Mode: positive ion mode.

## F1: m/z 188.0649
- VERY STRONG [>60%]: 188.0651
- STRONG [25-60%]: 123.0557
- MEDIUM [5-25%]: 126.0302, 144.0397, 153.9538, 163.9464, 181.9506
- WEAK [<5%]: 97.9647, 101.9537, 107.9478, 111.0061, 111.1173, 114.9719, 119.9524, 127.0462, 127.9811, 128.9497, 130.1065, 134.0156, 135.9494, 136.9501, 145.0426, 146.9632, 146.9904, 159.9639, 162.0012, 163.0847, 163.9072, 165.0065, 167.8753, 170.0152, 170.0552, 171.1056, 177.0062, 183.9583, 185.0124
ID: Best ion formula, uncertain: C6H10N3O4+. A better scan would help confirm this. Eluted at 0.5 min.

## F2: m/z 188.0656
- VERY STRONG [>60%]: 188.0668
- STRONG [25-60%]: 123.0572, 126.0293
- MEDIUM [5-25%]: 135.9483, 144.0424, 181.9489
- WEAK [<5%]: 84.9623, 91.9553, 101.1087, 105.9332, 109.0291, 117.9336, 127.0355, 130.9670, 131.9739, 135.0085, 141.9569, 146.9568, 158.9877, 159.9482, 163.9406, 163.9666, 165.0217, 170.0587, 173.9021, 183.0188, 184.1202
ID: Likely formula C6H9N3O4 ([M+H]+, ion C6H10N3O4+). Eluted at 0.6 min.

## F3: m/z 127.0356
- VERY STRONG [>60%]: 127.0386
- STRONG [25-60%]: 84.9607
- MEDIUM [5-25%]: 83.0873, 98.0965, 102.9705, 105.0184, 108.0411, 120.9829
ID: Reads as inorganic or metal-containing ion. A better scan would help confirm this. Eluted at 1.4 min.

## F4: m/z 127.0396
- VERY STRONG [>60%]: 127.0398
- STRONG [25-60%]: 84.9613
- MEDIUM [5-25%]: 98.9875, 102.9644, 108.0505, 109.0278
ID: Reads as inorganic or metal-containing ion. A better scan would help confirm this. Eluted at 1.5 min.

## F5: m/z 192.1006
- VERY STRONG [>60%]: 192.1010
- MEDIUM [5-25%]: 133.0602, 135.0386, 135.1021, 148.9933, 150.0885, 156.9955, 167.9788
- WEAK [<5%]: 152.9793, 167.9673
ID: The ion is C11H14NO2+. A better scan would help confirm this. Eluted at 2.0 min.

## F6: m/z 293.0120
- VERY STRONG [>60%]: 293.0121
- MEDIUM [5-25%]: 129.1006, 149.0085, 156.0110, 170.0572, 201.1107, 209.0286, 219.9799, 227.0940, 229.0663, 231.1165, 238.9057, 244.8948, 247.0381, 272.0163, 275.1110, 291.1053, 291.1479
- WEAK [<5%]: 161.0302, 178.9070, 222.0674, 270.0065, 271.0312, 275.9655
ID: Best ion formula, uncertain: C9H10N4NaO2S2+. A better scan would help confirm this. Eluted at 2.2 min.

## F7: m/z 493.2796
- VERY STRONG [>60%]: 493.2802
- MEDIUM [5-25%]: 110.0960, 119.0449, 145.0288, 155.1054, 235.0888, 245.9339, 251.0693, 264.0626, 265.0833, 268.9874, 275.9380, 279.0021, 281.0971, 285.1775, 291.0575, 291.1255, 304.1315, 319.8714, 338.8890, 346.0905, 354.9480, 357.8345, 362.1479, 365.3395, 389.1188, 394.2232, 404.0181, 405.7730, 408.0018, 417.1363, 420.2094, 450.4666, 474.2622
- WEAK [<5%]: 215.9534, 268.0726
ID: Best ion formula, uncertain: C28H37N4O4+. A better scan would help confirm this. Eluted at 2.3 min.

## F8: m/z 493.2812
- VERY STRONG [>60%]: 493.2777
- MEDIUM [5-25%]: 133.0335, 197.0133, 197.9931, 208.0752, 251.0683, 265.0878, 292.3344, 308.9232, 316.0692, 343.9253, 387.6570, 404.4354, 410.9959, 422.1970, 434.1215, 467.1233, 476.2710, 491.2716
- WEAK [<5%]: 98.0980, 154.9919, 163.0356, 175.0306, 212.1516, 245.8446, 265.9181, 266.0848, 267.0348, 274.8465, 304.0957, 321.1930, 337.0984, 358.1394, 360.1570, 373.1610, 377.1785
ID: Best ion formula, uncertain: C28H37N4O4+. A better scan would help confirm this. Eluted at 2.3 min.

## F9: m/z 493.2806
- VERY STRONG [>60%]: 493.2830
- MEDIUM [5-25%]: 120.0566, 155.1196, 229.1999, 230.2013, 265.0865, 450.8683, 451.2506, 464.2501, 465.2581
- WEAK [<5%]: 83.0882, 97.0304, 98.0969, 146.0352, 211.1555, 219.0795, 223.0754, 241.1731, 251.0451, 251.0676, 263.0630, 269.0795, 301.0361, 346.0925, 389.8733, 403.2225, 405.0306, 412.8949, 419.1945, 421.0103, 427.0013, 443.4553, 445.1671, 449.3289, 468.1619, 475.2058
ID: Best ion formula, uncertain: C28H37N4O4+. A better scan would help confirm this. Eluted at 2.4 min.

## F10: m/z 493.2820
- VERY STRONG [>60%]: 493.2799 [precursor]
- MEDIUM [5-25%]: 155.1175 [C8H15N2O+], 251.0686 [C16H11O3+], 265.0846 [C17H13O3+]
- WEAK [<5%]: 112.1069, 120.0555 [C6H6N3+], 142.9571, 156.1255, 169.1360, 178.0797, 195.0796 [C14H11O+], 214.1779, 219.0846, 225.0919 [C15H13O2+], 229.1997, 241.1411, 253.0909 [C10H13N4O4+], 265.0500, 266.0889, 291.0598, 315.1730 [C23H23O+ loss of C5H14N4O3], 331.2132, 348.1177, 379.9370, 414.4028, 419.1808, 420.1968, 422.9227, 446.8360, 450.2334, 451.0261, 451.2332 [C25H31N4O4+ loss of C3H6], 464.2520 [C27H34N3O4+ loss of CH3N], 465.2660, 476.2563, 478.2296
ID: Best ion formula, uncertain: C28H37N4O4+. A better scan would help confirm this. Eluted at 2.4 min.
Possible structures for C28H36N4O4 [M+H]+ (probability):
  26% O=C1C2c3cc(ccc3OC2c2ccc(O)cc2)C2CC(O)=NCCCN1CCCCNCCCN2
  8% O=C1CC2NCCCNCCCCN(CCCN1)C(=O)C1c3c(cccc32)OC1c1ccc(O)cc1
  4% O=C1CC2NCCCNCCCCN(CCCN1)C(=O)C=Cc1ccc(O)c(c1)Oc1ccc2cc1
  62% something else

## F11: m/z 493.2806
- VERY STRONG [>60%]: 493.2811 [precursor]
- MEDIUM [5-25%]: 155.1175 [C8H15N2O+], 251.0680, 265.0828 [C15H11N3O2+•]
- WEAK [<5%]: 98.0986, 100.0768, 112.1104, 119.0493 [C8H7O+], 120.0575 [C8H8O+•], 129.1392 [C7H17N2+], 145.0274 [C9H5O2+], 146.0360, 156.1228, 195.0821, 212.1793, 214.1932, 225.0909 [C15H13O2+], 229.2015 [C11H25N4O+], 230.2005, 237.0892, 240.1682, 253.0847 [C16H13O3+], 266.0879, 290.0878, 321.0810, 322.1384, 348.1239 [C21H18NO4+ loss of C7H19N3], 348.1601 [C22H22NO3+ loss of C6H15N3O], 372.0954, 419.1959 [C25H27N2O4+ loss of C3H10N2], 450.2380 [C26H32N3O4+ loss of C2H5N], 451.2449, 464.2588, 465.2546, 476.2592, 477.2617
ID: Tentatively O=C1C2c3cc(ccc3OC2c2ccc(O)cc2)C2CC(O)=NCCCN1CCCCNCCCN2 or a related isomer (C28H36N4O4, [M+H]+). Eluted at 2.5 min.
Possible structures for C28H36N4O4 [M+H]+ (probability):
  35% O=C1C2c3cc(ccc3OC2c2ccc(O)cc2)C2CC(O)=NCCCN1CCCCNCCCN2
  12% O=C1CC2NCCCNCCCCN(CCCN1)C(=O)C=Cc1ccc(O)c(c1)Oc1ccc2cc1
  11% O=C1CC2NCCCNCCCCN(CCCN1)C(=O)C1c3c(cccc32)OC1c1ccc(O)cc1
  6% O=C1CC2NCCCCNCCCN(CCCN1)C(=O)C1c3cc2ccc3OC1c1ccc(O)cc1
  36% something else

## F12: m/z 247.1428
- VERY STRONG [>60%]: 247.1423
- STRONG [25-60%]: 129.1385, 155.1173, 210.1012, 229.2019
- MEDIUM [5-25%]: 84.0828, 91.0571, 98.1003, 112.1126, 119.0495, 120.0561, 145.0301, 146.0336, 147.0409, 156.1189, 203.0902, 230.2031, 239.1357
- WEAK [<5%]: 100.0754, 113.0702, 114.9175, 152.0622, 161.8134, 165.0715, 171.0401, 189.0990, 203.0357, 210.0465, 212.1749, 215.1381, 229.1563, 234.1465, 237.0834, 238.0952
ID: Best ion formula, uncertain: C14H19N2O2+. A better scan would help confirm this. Eluted at 2.5 min.

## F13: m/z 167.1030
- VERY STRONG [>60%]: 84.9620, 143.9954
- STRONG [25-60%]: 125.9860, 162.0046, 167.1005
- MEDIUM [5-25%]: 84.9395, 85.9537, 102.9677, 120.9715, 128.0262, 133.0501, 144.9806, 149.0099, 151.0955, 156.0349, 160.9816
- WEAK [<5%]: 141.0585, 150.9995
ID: Reads as inorganic or metal-containing ion. A better scan would help confirm this. Eluted at 2.5 min.

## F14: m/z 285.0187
- VERY STRONG [>60%]: 156.0089
- STRONG [25-60%]: 285.0204 [precursor]
- MEDIUM [5-25%]: 83.0853, 85.0274 [C4H5O2+ loss of C6H5ClN4S], 92.0510, 93.0524, 108.0459, 130.0611 [C4H8N3O2+ loss of C6H2ClNS], 135.1177, 147.0384, 149.1335, 155.9679, 157.0137, 167.0210, 184.9817 [C8H6ClOS+ loss of C2H4N4O], 190.0120, 210.0787, 218.9463, 230.0885, 234.9444, 237.2298, 263.0052, 267.2711, 273.1625, 275.0489, 278.9473, 278.9833, 283.2447
- WEAK [<5%]: 176.0367, 247.2246, 279.1448, 283.1625
ID: Tentatively Sulfachloropyridazine, Nc1ccc(S(=O)(=O)Nc2ccc(Cl)nn2)cc1 (C10H9ClN4O2S, [M+H]+). Likely class: Benzene and substituted derivatives. Eluted at 2.5 min.
Possible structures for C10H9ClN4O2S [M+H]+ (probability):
  56% Sulfachloropyridazine, Nc1ccc(S(=O)(=O)Nc2ccc(Cl)nn2)cc1
  26% Sulfaclozine, Nc1ccc(S(=O)(=O)Nc2cncc(Cl)n2)cc1
  18% something else

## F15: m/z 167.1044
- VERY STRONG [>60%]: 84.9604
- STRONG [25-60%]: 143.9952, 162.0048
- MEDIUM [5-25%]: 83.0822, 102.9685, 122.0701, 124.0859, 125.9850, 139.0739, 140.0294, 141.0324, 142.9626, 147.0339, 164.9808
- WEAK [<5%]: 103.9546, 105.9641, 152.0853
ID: Reads as inorganic or metal-containing ion. A better scan would help confirm this. Eluted at 2.5 min.

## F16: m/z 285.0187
- VERY STRONG [>60%]: 156.0094 [C4H4N4OS+•]
- STRONG [25-60%]: 285.0205 [precursor]
- MEDIUM [5-25%]: 93.0537, 108.0438 [C6H6NO+ loss of C4H4ClN3OS], 135.1200, 155.9833 [C6H3ClNO2+ loss of C4H7N3S], 167.1062, 219.0163, 225.9786, 234.0546, 240.9727, 244.0818, 265.2636, 282.0098
- WEAK [<5%]: 92.0495 [C6H6N+ loss of C4H4ClN3O2S], 109.0479, 113.0608, 113.1356, 116.0026, 120.0541, 129.9978, 130.0148, 157.0115, 158.0083, 165.1027, 194.9025, 222.9904, 238.0160, 240.9058, 256.0858, 256.9843
ID: Tentatively Sulfachloropyridazine, Nc1ccc(S(=O)(=O)Nc2ccc(Cl)nn2)cc1 (C10H9ClN4O2S, [M+H]+). Likely class: Benzene and substituted derivatives. Eluted at 2.5 min.
Possible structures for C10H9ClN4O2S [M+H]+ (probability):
  56% Sulfachloropyridazine, Nc1ccc(S(=O)(=O)Nc2ccc(Cl)nn2)cc1
  36% Sulfaclozine, Nc1ccc(S(=O)(=O)Nc2cncc(Cl)n2)cc1
  3% sulfachlorpyrazine, Nc1ccc(S(=O)(=O)Nc2cnc(Cl)cn2)cc1
  5% something else

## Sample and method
Organism or sample type: Homo sapiens
MS platform: impact
Extract: ethanol-water (9:1)
Material: feces
Method: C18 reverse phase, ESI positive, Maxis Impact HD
Clinical group: healthy
Time: day 12
Study: Malawi Legume Study
